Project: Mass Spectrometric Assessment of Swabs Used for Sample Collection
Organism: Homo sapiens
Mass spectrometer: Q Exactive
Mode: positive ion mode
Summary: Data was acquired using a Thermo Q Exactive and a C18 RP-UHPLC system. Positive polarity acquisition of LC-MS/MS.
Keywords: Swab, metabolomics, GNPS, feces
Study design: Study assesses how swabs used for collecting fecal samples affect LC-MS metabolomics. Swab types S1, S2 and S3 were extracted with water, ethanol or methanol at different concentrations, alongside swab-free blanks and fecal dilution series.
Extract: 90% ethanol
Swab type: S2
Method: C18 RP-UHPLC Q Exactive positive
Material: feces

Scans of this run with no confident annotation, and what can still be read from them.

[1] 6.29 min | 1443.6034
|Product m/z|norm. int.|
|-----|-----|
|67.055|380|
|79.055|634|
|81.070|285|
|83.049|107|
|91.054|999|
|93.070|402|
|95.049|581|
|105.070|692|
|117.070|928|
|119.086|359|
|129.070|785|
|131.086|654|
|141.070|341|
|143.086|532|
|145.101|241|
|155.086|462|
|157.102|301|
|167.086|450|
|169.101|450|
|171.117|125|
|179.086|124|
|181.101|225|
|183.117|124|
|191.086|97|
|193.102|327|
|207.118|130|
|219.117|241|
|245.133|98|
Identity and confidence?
By mass alone: 171.117 C13H15+, 169.101 C13H13+, 157.102 C12H13+, 155.086 C12H11+, 145.101 C11H13+, 143.086 C11H11+, 141.070 C11H9+, 131.086 C10H11+, 129.070 C10H9+, 119.086 C9H11+, 117.070 C9H9+, 105.070 C8H9+, 95.049 C6H7O+, 93.070 C7H9+, 91.054 C7H7+, 83.049 C5H7O+, 81.070 C6H9+, 79.055 C6H7+, 67.055 C5H7+. Often a marker: 91.054 (benzyl or tropylium); isomers are possible. No confident formula. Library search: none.

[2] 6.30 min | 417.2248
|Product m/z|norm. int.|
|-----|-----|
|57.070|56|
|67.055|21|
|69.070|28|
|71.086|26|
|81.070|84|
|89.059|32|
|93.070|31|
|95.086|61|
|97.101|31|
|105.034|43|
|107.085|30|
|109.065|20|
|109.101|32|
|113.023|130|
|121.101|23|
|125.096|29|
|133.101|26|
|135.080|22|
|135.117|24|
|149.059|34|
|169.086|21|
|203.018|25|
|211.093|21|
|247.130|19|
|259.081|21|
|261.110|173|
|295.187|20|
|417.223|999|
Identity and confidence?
By mass alone: 135.117 C10H15+, 133.101 C10H13+, 121.101 C9H13+, 113.023 C5H5O3+, 109.101 C8H13+, 109.065 C7H9O+, 107.085 C8H11+, 97.101 C7H13+, 95.086 C7H11+, 93.070 C7H9+, 89.059 C4H9O2+, 81.070 C6H9+, 71.086 C5H11+, 69.070 C5H9+, 67.055 C5H7+, 57.070 C4H9+. Often a marker: 89.059 (polyethylene glycol unit); isomers are possible. No confident formula. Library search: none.

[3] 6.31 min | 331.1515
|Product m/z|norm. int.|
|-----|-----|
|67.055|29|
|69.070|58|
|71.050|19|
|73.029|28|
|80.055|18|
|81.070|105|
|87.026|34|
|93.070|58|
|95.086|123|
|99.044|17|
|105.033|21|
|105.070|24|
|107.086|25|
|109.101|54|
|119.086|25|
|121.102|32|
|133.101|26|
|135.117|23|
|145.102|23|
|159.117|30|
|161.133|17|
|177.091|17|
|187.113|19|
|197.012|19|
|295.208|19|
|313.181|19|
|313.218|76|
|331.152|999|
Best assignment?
C17H24NaO5+; most likely C17H24O5 as [M+Na]+. No structure assigned.
Annotated peaks: m/z 331.152 precursor | m/z 187.113 C13H15O+ loss of C4H9NaO4 | m/z 177.091 C11H13O2+ loss of C6H11NaO3 | m/z 161.133 C12H17+ loss of C5H7NaO5 | m/z 159.117 C12H15+ loss of C5H9NaO5 | m/z 145.102 C11H13+ loss of C6H11NaO5 | m/z 135.117 C10H15+ loss of C7H9NaO5 | m/z 133.101 C10H13+ loss of C7H11NaO5 | m/z 121.102 C9H13+ | m/z 119.086 C9H11+ | m/z 109.101 C8H13+ | m/z 107.086 C8H11+ | m/z 105.070 C8H9+ | m/z 105.033 C7H5O+ | m/z 99.044 C5H7O2+ | m/z 95.086 C7H11+ | m/z 93.070 C7H9+ | m/z 81.070 C6H9+ | m/z 73.029 C3H5O2+ | m/z 71.050 C4H7O+ | m/z 69.070 C5H9+ | m/z 67.055 C5H7+

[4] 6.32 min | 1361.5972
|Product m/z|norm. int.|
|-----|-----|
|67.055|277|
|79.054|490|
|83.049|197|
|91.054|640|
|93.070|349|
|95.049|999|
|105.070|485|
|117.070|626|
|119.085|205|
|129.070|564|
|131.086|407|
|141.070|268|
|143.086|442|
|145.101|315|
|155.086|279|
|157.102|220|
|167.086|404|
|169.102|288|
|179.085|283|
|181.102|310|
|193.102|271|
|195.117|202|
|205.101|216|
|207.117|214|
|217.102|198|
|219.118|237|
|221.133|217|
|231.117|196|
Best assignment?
By mass alone: 169.102 C13H13+, 157.102 C12H13+, 155.086 C12H11+, 145.101 C11H13+, 143.086 C11H11+, 141.070 C11H9+, 131.086 C10H11+, 129.070 C10H9+, 119.085 C9H11+, 117.070 C9H9+, 105.070 C8H9+, 95.049 C6H7O+, 93.070 C7H9+, 91.054 C7H7+, 83.049 C5H7O+, 79.054 C6H7+, 67.055 C5H7+. Often a marker: 91.054 (benzyl or tropylium); isomers are possible. No confident formula. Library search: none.

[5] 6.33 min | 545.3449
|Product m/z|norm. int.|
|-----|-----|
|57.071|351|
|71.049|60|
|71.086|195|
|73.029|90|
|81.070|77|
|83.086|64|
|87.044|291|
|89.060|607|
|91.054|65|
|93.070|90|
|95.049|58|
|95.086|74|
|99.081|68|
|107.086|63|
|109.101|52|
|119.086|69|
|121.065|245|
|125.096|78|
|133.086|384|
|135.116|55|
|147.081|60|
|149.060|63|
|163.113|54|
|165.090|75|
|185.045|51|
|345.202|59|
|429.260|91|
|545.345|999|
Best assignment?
By mass alone: 135.116 C10H15+, 125.096 C8H13O+, 121.065 C8H9O+, 119.086 C9H11+, 109.101 C8H13+, 107.086 C8H11+, 99.081 C6H11O+, 95.086 C7H11+, 95.049 C6H7O+, 93.070 C7H9+, 91.054 C7H7+, 89.060 C4H9O2+, 87.044 C4H7O2+, 83.086 C6H11+, 81.070 C6H9+, 73.029 C3H5O2+, 71.086 C5H11+, 71.049 C4H7O+, 57.071 C4H9+. Often a marker: 89.060 (polyethylene glycol unit); isomers are possible. Tentative formulas, best first: C30H50NaO7+ (score 0.23, explains 92%); C32H49O7+ (score 0.14, explains 92%); C27H49N2O9+ (score 0.10, explains 96%). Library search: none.

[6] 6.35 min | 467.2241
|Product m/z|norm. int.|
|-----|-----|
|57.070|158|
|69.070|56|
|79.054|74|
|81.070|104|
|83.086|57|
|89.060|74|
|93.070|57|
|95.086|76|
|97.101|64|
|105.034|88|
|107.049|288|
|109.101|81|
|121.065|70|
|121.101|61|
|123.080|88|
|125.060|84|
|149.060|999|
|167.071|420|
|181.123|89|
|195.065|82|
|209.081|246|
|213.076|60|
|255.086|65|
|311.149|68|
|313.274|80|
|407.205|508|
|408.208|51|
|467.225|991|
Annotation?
Precursor loses C2H4O2 to 407.205. By mass alone: 123.080 C8H11O+, 121.101 C9H13+, 109.101 C8H13+, 107.049 C7H7O+, 97.101 C7H13+, 95.086 C7H11+, 93.070 C7H9+, 89.060 C4H9O2+, 83.086 C6H11+, 81.070 C6H9+, 79.054 C6H7+, 69.070 C5H9+, 57.070 C4H9+. Tentative formulas, best first: C19H35N2O11+ (score 0.48, explains 96%). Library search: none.

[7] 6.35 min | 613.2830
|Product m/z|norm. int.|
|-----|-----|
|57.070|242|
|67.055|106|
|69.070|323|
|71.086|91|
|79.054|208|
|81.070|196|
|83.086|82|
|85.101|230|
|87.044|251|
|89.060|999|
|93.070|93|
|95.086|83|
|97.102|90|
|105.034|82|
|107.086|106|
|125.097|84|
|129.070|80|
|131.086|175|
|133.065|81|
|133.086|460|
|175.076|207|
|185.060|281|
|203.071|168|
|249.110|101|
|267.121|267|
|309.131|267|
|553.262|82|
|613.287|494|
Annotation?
Best ion formula, uncertain: C26H49N2O10S2+. The call may need more than this one scan.
Annotated peaks: m/z 613.287 precursor | m/z 553.262 C24H45N2O8S2+ loss of C2H4O2 | m/z 249.110 C10H21N2OS2+ | m/z 203.071 C12H11O3+ | m/z 175.076 C11H11O2+ | m/z 133.086 C6H13O3+ | m/z 133.065 C9H9O+ | m/z 131.086 C10H11+ | m/z 129.070 C10H9+ | m/z 125.097 C8H13O+ | m/z 107.086 C8H11+ | m/z 105.034 C7H5O+ | m/z 97.102 C7H13+ | m/z 95.086 C7H11+ | m/z 93.070 C7H9+ | m/z 89.060 C4H9O2+ | m/z 87.044 C4H7O2+ | m/z 85.101 C6H13+ | m/z 83.086 C6H11+ | m/z 81.070 C6H9+ | m/z 79.054 C6H7+ | m/z 71.086 C5H11+ | m/z 69.070 C5H9+ | m/z 67.055 C5H7+ | m/z 57.070 C4H9+

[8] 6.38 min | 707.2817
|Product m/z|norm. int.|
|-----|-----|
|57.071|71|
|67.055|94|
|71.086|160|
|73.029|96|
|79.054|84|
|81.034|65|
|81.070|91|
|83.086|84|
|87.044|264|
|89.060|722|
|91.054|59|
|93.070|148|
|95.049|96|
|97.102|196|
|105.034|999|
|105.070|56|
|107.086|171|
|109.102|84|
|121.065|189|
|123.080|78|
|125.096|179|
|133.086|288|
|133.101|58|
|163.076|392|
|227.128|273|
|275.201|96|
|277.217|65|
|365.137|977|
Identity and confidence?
Best ion formula, uncertain: C40H44NaO10+. This ion alone may not settle the call.
Annotated peaks: m/z 365.137 C20H22NaO5+ | m/z 277.217 C18H29O2+ | m/z 275.201 C18H27O2+ | m/z 227.128 C12H19O4+ | m/z 163.076 C10H11O2+ | m/z 133.101 C10H13+ | m/z 125.096 C8H13O+ | m/z 123.080 C8H11O+ | m/z 121.065 C8H9O+ | m/z 109.102 C8H13+ | m/z 107.086 C8H11+ | m/z 105.070 C8H9+ | m/z 105.034 C7H5O+ | m/z 97.102 C7H13+ | m/z 95.049 C6H7O+ | m/z 93.070 C7H9+ | m/z 91.054 C7H7+ | m/z 87.044 C4H7O2+ | m/z 83.086 C6H11+ | m/z 81.070 C6H9+ | m/z 81.034 C5H5O+ | m/z 79.054 C6H7+ | m/z 73.029 C3H5O2+ | m/z 71.086 C5H11+ | m/z 67.055 C5H7+ | m/z 57.071 C4H9+

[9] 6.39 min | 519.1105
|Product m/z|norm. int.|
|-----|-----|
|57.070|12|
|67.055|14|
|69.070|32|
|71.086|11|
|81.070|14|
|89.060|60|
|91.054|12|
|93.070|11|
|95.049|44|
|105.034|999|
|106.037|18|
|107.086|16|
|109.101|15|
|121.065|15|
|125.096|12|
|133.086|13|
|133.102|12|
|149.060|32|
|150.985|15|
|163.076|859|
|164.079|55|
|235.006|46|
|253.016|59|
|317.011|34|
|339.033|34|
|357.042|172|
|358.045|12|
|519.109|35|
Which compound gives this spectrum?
By mass alone: 89.060 C4H9O2+. Tentative formulas, best first: C19H23N2O15+ (score 0.18, explains 98%). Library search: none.

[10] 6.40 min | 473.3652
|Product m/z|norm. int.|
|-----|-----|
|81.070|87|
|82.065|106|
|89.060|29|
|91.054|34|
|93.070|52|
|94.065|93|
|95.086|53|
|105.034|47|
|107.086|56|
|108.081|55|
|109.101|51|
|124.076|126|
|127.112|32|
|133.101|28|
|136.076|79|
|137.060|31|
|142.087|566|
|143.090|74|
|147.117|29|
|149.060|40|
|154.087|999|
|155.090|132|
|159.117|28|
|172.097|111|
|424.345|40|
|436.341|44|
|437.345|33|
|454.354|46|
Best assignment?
By mass alone: 172.097 C8H14NO3+, 154.087 C8H12NO2+, 142.087 C7H12NO2+, 136.076 C8H10NO+, 124.076 C7H10NO+, 109.101 C8H13+, 108.081 C7H10N+, 107.086 C8H11+, 95.086 C7H11+, 94.065 C6H8N+, 93.070 C7H9+, 82.065 C5H8N+, 81.070 C6H9+. No confident formula. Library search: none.

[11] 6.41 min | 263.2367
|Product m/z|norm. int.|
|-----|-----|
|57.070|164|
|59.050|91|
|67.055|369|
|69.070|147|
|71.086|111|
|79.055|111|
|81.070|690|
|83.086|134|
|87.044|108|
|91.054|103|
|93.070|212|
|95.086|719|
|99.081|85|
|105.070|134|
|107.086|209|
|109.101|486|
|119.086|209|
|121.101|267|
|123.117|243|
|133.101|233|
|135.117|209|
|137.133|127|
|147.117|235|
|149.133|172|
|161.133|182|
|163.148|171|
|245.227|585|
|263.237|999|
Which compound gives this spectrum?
Composition C18H31O+; not identified further. Likely class: Fatty Acyls.
Annotated peaks: m/z 263.237 precursor | m/z 245.227 C18H29+ loss of H2O | m/z 163.148 C12H19+ loss of C6H12O | m/z 161.133 C12H17+ loss of C6H14O | m/z 149.133 C11H17+ loss of C7H14O | m/z 147.117 C11H15+ loss of C7H16O | m/z 137.133 C10H17+ loss of C8H14O | m/z 135.117 C10H15+ loss of C8H16O | m/z 133.101 C10H13+ loss of C8H18O | m/z 123.117 C9H15+ loss of C9H16O | m/z 121.101 C9H13+ loss of C9H18O | m/z 119.086 C9H11+ loss of C9H20O | m/z 109.101 C8H13+ loss of C10H18O | m/z 107.086 C8H11+ loss of C10H20O | m/z 105.070 C8H9+ loss of C10H22O | m/z 99.081 C6H11O+ loss of C12H20 | m/z 95.086 C7H11+ loss of C11H20O | m/z 93.070 C7H9+ loss of C11H22O | m/z 91.054 C7H7+ loss of C11H24O | m/z 83.086 C6H11+ loss of C12H20O | m/z 81.070 C6H9+ loss of C12H22O | m/z 79.055 C6H7+ loss of C12H24O | m/z 71.086 C5H11+ loss of C13H20O | m/z 69.070 C5H9+ loss of C13H22O | m/z 67.055 C5H7+ loss of C13H24O | m/z 59.050 C3H7O+ | m/z 57.070 C4H9+

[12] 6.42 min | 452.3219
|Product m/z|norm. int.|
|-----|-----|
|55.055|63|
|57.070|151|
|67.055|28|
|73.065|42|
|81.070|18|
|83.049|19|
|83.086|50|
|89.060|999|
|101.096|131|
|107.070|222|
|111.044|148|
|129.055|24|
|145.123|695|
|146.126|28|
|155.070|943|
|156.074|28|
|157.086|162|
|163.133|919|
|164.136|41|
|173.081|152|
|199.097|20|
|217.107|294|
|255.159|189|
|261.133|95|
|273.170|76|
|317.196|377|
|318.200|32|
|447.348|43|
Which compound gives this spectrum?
[M+NH4]+ of C22H42O8, probably Bis[2-(2-butoxyethoxy)ethyl] hexandioate, CCCCOCCOCCOC(=O)CCCCC(=O)OCCOCCOCCCC.
Annotated peaks: m/z 217.107 C10H17O5+ | m/z 173.081 C8H13O4+ | m/z 163.133 C8H19O3+ | m/z 157.086 C8H13O3+ | m/z 155.070 C8H11O3+ | m/z 145.123 C8H17O2+ | m/z 111.044 C6H7O2+ | m/z 107.070 C4H11O3+ | m/z 101.096 C6H13O+ | m/z 89.060 C4H9O2+ | m/z 83.086 C6H11+ | m/z 73.065 C4H9O+ | m/z 57.070 C4H9+ | m/z 55.055 C4H7+
Possible structures for C22H42O8 [M+NH4]+ (probability): 71% Bis[2-(2-butoxyethoxy)ethyl] hexandioate, CCCCOCCOCCOC(=O)CCCCC(=O)OCCOCCOCCCC | 3% bis[2-(2-butoxyethoxy)ethyl] 2-propylpropanedioate, CCCCOCCOCCOC(=O)C(CCC)C(=O)OCCOCCOCCCC | 26% not listed

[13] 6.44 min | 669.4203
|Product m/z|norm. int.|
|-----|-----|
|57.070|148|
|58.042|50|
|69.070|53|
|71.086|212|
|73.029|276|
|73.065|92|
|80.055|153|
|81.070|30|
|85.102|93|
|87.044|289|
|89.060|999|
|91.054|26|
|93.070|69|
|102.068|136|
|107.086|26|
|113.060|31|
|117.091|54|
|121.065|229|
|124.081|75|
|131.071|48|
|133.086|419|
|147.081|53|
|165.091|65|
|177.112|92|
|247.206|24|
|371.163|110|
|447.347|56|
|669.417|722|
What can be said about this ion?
Best ion formula, uncertain: C34H62NaO11+. This ion alone may not settle the call.
Annotated peaks: m/z 669.417 precursor | m/z 177.112 C8H17O4+ | m/z 165.091 C10H13O2+ | m/z 147.081 C10H11O+ | m/z 133.086 C6H13O3+ | m/z 131.071 C6H11O3+ | m/z 121.065 C8H9O+ | m/z 117.091 C6H13O2+ | m/z 93.070 C7H9+ | m/z 89.060 C4H9O2+ | m/z 87.044 C4H7O2+ | m/z 85.102 C6H13+ | m/z 73.065 C4H9O+ | m/z 73.029 C3H5O2+ | m/z 71.086 C5H11+ | m/z 69.070 C5H9+ | m/z 57.070 C4H9+

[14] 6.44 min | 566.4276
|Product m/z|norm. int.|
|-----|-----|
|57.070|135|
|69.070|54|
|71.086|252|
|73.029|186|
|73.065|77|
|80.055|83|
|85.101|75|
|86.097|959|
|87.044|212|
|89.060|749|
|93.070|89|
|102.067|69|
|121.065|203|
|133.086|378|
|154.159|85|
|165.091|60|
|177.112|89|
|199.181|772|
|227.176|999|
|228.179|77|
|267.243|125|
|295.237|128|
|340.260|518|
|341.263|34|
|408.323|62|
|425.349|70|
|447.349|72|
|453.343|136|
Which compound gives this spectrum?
[M+H]+ of C30H55N5O5; a weak lead is Viscumamide, CCC(C)C1NC(=O)C(CC(C)C)NC(=O)C(C(C)CC)NC(=O)C(CC(C)C)NC(=O)C(CC(C)C)NC1=O or something close to it. Likely class: Carboxylic acids and derivatives.
Annotated peaks: m/z 453.343 C24H45N4O4+ loss of C6H11NO | m/z 425.349 C23H45N4O3+ loss of C7H11NO2 | m/z 408.323 C23H42N3O3+ loss of C7H14N2O2 | m/z 340.260 C18H34N3O3+ | m/z 267.243 C16H31N2O+ | m/z 227.176 C12H23N2O2+ | m/z 199.181 C11H23N2O+ | m/z 165.091 C10H13O2+ | m/z 154.159 C10H20N+ | m/z 121.065 C8H9O+ | m/z 93.070 C7H9+ | m/z 87.044 C4H7O2+ | m/z 86.097 C5H12N+ | m/z 85.101 C6H13+ | m/z 73.065 C4H9O+ | m/z 73.029 C3H5O2+ | m/z 71.086 C5H11+ | m/z 69.070 C5H9+ | m/z 57.070 C4H9+
Possible structures for C30H55N5O5 [M+H]+ (probability): 8% CC(C)CC1NC(=O)C(CC(C)C)NC(=O)C(CC(C)C)NC(=O)C(CC(C)C)NC(=O)C(CC(C)C)NC1=O | 7% Viscumamide, CCC(C)C1NC(=O)C(CC(C)C)NC(=O)C(C(C)CC)NC(=O)C(CC(C)C)NC(=O)C(CC(C)C)NC1=O | 85% not listed

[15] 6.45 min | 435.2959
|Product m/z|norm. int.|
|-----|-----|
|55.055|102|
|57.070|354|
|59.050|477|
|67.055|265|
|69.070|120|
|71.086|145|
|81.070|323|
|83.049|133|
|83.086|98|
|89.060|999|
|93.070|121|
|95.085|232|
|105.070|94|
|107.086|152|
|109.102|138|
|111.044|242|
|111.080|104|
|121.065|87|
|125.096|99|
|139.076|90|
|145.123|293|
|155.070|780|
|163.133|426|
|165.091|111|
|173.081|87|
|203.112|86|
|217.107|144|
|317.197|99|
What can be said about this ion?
[M+H]+ of C22H42O8; a weak lead is bis[2-(2-butoxyethoxy)ethyl] 3-methylpentanedioate, CCCCOCCOCCOC(=O)CC(C)CC(=O)OCCOCCOCCCC or something close to it.
Annotated peaks: m/z 317.197 C16H29O6+ loss of C6H14O2 | m/z 217.107 C10H17O5+ | m/z 173.081 C8H13O4+ | m/z 165.091 C10H13O2+ | m/z 163.133 C8H19O3+ | m/z 155.070 C8H11O3+ | m/z 145.123 C8H17O2+ | m/z 139.076 C8H11O2+ | m/z 125.096 C8H13O+ | m/z 121.065 C8H9O+ | m/z 111.080 C7H11O+ | m/z 111.044 C6H7O2+ | m/z 109.102 C8H13+ | m/z 107.086 C8H11+ | m/z 105.070 C8H9+ | m/z 95.085 C7H11+ | m/z 93.070 C7H9+ | m/z 89.060 C4H9O2+ | m/z 83.086 C6H11+ | m/z 83.049 C5H7O+ | m/z 81.070 C6H9+ | m/z 71.086 C5H11+ | m/z 69.070 C5H9+ | m/z 67.055 C5H7+ | m/z 59.050 C3H7O+ | m/z 57.070 C4H9+ | m/z 55.055 C4H7+
Possible structures for C22H42O8 [M+H]+ (probability): 29% Bis[2-(2-butoxyethoxy)ethyl] hexandioate, CCCCOCCOCCOC(=O)CCCCC(=O)OCCOCCOCCCC | 3% bis[2-[2-(2-methylpropoxy)ethoxy]ethyl] hexanedioate, CC(C)COCCOCCOC(=O)CCCCC(=O)OCCOCCOCC(C)C | 3% bis[2-(2-butoxyethoxy)ethyl] 3-methylpentanedioate, CCCCOCCOCCOC(=O)CC(C)CC(=O)OCCOCCOCCCC | 3% bis[2-(2-butoxyethoxy)ethyl] 2-propylpropanedioate, CCCCOCCOCCOC(=O)C(CCC)C(=O)OCCOCCOCCCC | 62% not listed

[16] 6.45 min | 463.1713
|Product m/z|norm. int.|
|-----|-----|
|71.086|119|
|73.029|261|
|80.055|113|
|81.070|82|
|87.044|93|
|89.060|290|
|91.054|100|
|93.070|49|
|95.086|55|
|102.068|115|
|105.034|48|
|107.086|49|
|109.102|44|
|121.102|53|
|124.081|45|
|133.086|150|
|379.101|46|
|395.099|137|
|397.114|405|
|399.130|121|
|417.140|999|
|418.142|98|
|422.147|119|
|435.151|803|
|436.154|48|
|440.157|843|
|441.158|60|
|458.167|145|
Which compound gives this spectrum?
By mass alone: 121.102 C9H13+, 95.086 C7H11+, 91.054 C7H7+, 89.060 C4H9O2+, 87.044 C4H7O2+, 81.070 C6H9+, 73.029 C3H5O2+, 71.086 C5H11+. Often a marker: 89.060 (polyethylene glycol unit); isomers are possible. No confident formula. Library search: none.

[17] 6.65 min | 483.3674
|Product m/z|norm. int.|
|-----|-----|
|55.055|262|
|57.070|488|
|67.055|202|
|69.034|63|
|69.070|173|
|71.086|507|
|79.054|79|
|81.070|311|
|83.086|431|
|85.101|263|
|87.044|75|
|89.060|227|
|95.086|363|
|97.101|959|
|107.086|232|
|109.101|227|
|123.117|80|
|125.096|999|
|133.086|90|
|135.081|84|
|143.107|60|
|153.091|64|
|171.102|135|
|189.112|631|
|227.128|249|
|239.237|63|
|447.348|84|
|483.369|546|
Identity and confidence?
Tentative formulas, best first: C28H51O6+ (score 0.87, explains 100%). The first would be C28H50O6 as [M+H]+. Assuming C28H51O6+: main product ions: 447.348 C28H47O4+, 239.237 C16H31O+, 227.128 C12H19O4+, 189.112 C9H17O4+, 171.102 C9H15O3+, 153.091 C9H13O2+, 143.107 C8H15O2+, 135.081 C9H11O+, 125.096 C8H13O+, 123.117 C9H15+, 109.101 C8H13+, 107.086 C8H11+, 97.101 C7H13+, 95.086 C7H11+, 87.044 C4H7O2+, 85.101 C6H13+, 83.086 C6H11+, 81.070 C6H9+, 79.054 C6H7+, 71.086 C5H11+, 69.070 C5H9+, 69.034 C4H5O+, 67.055 C5H7+, 57.070 C4H9+, 55.055 C4H7+. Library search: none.

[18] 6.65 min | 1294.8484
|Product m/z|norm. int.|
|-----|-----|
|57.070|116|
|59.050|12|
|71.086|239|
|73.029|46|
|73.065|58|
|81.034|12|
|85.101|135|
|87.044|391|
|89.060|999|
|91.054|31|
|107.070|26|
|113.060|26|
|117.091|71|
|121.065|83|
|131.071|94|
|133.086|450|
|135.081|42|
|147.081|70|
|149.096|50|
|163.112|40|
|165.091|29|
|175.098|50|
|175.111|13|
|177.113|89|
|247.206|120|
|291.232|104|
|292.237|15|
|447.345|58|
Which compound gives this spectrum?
By mass alone: 133.086 C6H13O3+, 131.071 C6H11O3+, 121.065 C8H9O+, 117.091 C6H13O2+, 89.060 C4H9O2+, 87.044 C4H7O2+, 85.101 C6H13+, 73.065 C4H9O+, 71.086 C5H11+, 57.070 C4H9+. Often a marker: 133.086 (polyethylene glycol unit), 89.060 (polyethylene glycol unit); isomers are possible. No confident formula. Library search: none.

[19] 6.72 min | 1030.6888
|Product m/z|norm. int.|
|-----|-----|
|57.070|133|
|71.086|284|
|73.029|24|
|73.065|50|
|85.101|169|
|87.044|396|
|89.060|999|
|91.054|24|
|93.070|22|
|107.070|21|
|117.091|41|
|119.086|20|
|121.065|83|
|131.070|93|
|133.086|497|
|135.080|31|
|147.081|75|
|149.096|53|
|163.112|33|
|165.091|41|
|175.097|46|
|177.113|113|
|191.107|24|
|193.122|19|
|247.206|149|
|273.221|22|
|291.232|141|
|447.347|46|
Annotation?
[M+NH4]+ of C51H96O19, probably CCCCCCCCCc1ccc(OCCOCCOCCOCCOCCOCCOCCOCCOCCOCCOCCOCCOCCOCCOCCOCCOCCOCCO)cc1.
Annotated peaks: m/z 447.347 C28H47O4+ | m/z 291.232 C19H31O2+ | m/z 247.206 C17H27O+ | m/z 177.113 C8H17O4+ | m/z 175.097 C8H15O4+ | m/z 165.091 C10H13O2+ | m/z 149.096 C10H13O+ | m/z 147.081 C10H11O+ | m/z 133.086 C6H13O3+ | m/z 131.070 C6H11O3+ | m/z 121.065 C8H9O+ | m/z 117.091 C6H13O2+ | m/z 89.060 C4H9O2+ | m/z 87.044 C4H7O2+ | m/z 85.101 C6H13+ | m/z 73.065 C4H9O+ | m/z 71.086 C5H11+ | m/z 57.070 C4H9+
Possible structures for C51H96O19 [M+NH4]+ (probability): 74% CCCCCCCCCc1ccc(OCCOCCOCCOCCOCCOCCOCCOCCOCCOCCOCCOCCOCCOCCOCCOCCOCCOCCO)cc1 | 26% not listed
